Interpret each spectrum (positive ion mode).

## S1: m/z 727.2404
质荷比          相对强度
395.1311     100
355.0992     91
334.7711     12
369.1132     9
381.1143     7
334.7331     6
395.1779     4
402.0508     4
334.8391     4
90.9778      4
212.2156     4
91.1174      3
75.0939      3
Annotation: Tentative formulas, best first: C31H44NaO18+ (66% of fragment height). Elutes at 2.7 min.

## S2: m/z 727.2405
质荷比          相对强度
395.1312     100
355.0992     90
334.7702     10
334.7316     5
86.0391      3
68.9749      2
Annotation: Tentative formulas, best first: C31H44NaO18+ (70% of fragment height). Elutes at 2.7 min.

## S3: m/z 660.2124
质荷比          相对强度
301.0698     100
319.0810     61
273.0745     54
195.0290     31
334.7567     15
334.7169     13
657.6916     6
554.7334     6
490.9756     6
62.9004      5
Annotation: Tentative composition C28H38NO17+. This ion alone may not settle the call. Elutes at 3.2 min.
Annotated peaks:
319.0810: C16H15O7+
301.0698: C16H13O6+
195.0290: C9H7O5+

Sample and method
Organism or sample type: Veronicastrum virginicum
MS platform: Orbitrap Fusion
Study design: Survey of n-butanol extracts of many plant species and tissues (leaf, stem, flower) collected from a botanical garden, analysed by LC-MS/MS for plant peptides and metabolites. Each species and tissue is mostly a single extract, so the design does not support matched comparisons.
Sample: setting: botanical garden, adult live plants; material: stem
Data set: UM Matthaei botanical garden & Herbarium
Keywords: Plant peptides
